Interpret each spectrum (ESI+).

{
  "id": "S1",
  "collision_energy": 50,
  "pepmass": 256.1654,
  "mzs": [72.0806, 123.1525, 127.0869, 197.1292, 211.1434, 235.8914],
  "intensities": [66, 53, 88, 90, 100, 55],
  "annotation": ["C4H10N+", "", "C6H11N2O+", "C10H17N2O2+ loss of C2H5NO", "C11H19N2O2+ loss of CH3NO", ""]
}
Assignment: Best ion formula, uncertain: C12H22N3O3+. Class: Carboxylic acids and derivatives. RT = 1098 s

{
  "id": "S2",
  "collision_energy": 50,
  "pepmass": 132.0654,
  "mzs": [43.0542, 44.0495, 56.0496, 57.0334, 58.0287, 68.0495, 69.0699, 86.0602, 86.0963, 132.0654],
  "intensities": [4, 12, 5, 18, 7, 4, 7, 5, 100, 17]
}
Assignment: The ion is C5H10NO3+. Much of the strong signal is not assigned to this ion. The spectrum may be mixed. RT = 1098 s

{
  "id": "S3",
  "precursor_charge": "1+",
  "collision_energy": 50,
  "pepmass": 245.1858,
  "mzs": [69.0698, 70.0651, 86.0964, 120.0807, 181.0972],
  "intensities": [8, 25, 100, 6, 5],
  "annotation": ["C5H9+", "C4H8N+", "C5H12N+", "C8H10N+", ""]
}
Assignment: Tentatively H-Leu-Ile-OH, CCC(C)C(NC(=O)C(N)CC(C)C)C(=O)O or a related isomer (C12H24N2O3, [M+H]+). Class: Carboxylic acids and derivatives. RT = 1098 s

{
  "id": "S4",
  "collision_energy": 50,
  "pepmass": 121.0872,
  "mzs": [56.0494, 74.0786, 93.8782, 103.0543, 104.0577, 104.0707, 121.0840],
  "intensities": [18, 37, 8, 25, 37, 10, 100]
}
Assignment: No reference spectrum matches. No confident formula. By mass alone: 56.0494 C3H6N+. The spectrum may be mixed. RT = 1099 s

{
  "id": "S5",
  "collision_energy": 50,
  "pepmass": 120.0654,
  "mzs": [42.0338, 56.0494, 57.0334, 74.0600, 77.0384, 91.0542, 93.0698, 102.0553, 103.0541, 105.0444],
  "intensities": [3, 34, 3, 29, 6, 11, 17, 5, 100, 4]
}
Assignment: The ion is C4H10NO3+. RT = 1099 s

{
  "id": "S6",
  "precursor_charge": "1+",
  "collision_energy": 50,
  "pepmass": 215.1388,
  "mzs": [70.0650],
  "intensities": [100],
  "annotation": ["C4H8N+"]
}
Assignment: Likely H-Pro-Val-OH, CC(C)C(NC(=O)C1CCCN1)C(=O)O or a close isomer (C10H18N2O3, [M+H]+). Class: Carboxylic acids and derivatives. RT = 1099 s.
Chance of each structure for C10H18N2O3 [M+H]+: 0.77 H-Pro-Val-OH, CC(C)C(NC(=O)C1CCCN1)C(=O)O; 0.23 none of these

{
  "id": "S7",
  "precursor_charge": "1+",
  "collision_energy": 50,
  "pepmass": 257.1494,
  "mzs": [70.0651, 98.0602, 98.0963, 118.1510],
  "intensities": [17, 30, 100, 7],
  "annotation": ["C4H8N+", "C5H8NO+", "C6H12N+", ""]
}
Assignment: Ion C12H21N2O4+, likely [M+H]+ of C12H20N2O4; structure open. Class: Carboxylic acids and derivatives. RT = 1099 s.
Chance of each structure for C12H20N2O4 [M+H]+: 0.10 CCC(C)C(NC(=O)CN1CCCC1=O)C(=O)O; 0.06 CC(C)CC(NC(=O)C1CCCN1C=O)C(=O)O (in silico); 0.05 CCC(C)C(NC(=O)C1CCCN1C=O)C(=O)O (in silico); 0.03 CC(C)CC(NC(=O)CN1CCCC1=O)C(=O)O; 0.76 none of these

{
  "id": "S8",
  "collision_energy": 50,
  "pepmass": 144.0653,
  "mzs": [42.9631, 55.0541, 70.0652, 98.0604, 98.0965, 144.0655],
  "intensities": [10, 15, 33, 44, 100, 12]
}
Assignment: Ion C6H10NO3+, likely [M+H]+ of C6H9NO3; structure open. The spectrum may be mixed. RT = 1099 s

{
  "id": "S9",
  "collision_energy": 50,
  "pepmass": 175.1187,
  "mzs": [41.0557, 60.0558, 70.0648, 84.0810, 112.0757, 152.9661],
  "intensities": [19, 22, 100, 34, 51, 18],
  "annotation": ["", "", "C4H8N+", "C5H10N+ loss of CH5N3O2", "", ""]
}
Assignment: Likely Arginine, NC(N)=NCCCC(N)C(=O)O (C6H14N4O2, [M+H]+). Class: Carboxylic acids and derivatives. The spectrum may be mixed. RT = 1099 s.
Chance of each structure for C6H14N4O2 [M+H]+: 0.73 Arginine, NC(N)=NCCCC(N)C(=O)O; 0.27 none of these

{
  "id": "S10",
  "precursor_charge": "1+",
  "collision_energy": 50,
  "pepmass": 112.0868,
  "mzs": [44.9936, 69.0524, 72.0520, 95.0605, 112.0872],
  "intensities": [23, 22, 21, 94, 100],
  "annotation": ["", "", "", "C5H7N2+ loss of NH3", "precursor"]
}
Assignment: Ion C5H10N3+, likely [M+H]+ of C5H9N3; structure open. RT = 1100 s.
Chance of each structure for C5H9N3 [M+H]+: 0.34 Betazole, NCCc1ccn[nH]1; 0.66 none of these

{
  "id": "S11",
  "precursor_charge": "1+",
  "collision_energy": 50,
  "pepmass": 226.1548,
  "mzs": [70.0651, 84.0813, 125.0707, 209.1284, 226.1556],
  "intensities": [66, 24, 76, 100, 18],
  "annotation": ["C4H8N+", "C5H10N+", "C6H9N2O+", "C11H17N2O2+ loss of NH3", "precursor"]
}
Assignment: Ion C11H20N3O2+, likely [M+H]+ of C11H19N3O2; structure open. RT = 1100 s.
Chance of each structure for C11H19N3O2 [M+H]+: 0.30 NCCCCC1NC(=O)C2CCCN2C1=O; 0.70 none of these

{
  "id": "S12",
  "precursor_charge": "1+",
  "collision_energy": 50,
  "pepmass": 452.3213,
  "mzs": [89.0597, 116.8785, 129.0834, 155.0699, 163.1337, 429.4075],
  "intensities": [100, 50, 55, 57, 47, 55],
  "annotation": ["C4H9O2+", "", "", "C8H11O3+", "C8H19O3+", ""]
}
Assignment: [M+NH4]+ of C22H42O8; best candidate, uncertain: Bis[2-(2-butoxyethoxy)ethyl] hexandioate, CCCCOCCOCCOC(=O)CCCCC(=O)OCCOCCOCCCC. A better scan would help confirm this. RT = 1100 s.
Chance of each structure for C22H42O8 [M+NH4]+: 0.50 Bis[2-(2-butoxyethoxy)ethyl] hexandioate, CCCCOCCOCCOC(=O)CCCCC(=O)OCCOCCOCCCC; 0.11 CCCCCCCCCCCC(=O)OCC(O)C1OCC(OCCO)C1OCCO; 0.03 bis[2-(2-butoxyethoxy)ethyl] 2,3-dimethylbutanedioate, CCCCOCCOCCOC(=O)C(C)C(C)C(=O)OCCOCCOCCCC; 0.36 none of these

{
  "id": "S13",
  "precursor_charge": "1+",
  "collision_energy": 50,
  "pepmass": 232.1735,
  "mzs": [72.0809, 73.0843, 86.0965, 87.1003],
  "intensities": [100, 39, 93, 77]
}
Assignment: Tentatively ValylIsoleucine, CCC(C)C(NC(=O)C(N)C(C)C)C(=O)O or a related isomer (C11H22N2O3, [M+H]+). The selected precursor is its M+1 isotope peak. RT = 1100 s

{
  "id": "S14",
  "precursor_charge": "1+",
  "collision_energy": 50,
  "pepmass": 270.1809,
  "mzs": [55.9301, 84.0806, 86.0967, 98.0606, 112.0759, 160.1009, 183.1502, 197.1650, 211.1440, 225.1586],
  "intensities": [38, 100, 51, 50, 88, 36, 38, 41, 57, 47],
  "annotation": ["", "C5H10N+", "C5H12N+", "C5H8NO+", "C6H10NO+", "", "", "C11H21N2O+ loss of C2H3NO2", "C11H19N2O2+ loss of C2H5NO", ""]
}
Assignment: The ion is C13H24N3O3+. Class: Carboxylic acids and derivatives. A better scan would help confirm this. RT = 1100 s

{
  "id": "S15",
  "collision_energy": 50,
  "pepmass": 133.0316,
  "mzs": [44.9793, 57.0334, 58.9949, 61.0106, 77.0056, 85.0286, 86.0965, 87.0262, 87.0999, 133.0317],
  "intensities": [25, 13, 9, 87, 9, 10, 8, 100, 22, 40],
  "annotation": ["CHS+ loss of C4H8O2", "C3H5O+ loss of C2H4OS", "C2H3S+ loss of C3H6O2", "C2H5S+ loss of C3H4O2", "C2H5OS+ loss of C3H4O", "C4H5O2+ loss of CH4S", "", "C4H7S+ loss of CH2O2", "", "precursor"]
}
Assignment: Ion C5H9O2S+, likely [M+H]+ of C5H8O2S; structure open. The spectrum may be mixed. RT = 1101 s.
Chance of each structure for C5H8O2S [M+H]+: 0.19 3-methylsulfanyloxolan-2-one, CSC1CCOC1=O; 0.81 none of these

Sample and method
Sample origin: Escherichia coli
Acquired on: Thermo Orbitrap Exploris 240
Run details: time: 4 h; strain: clinical isolate; material: culture supernatant; dose: 4x MIC
Project: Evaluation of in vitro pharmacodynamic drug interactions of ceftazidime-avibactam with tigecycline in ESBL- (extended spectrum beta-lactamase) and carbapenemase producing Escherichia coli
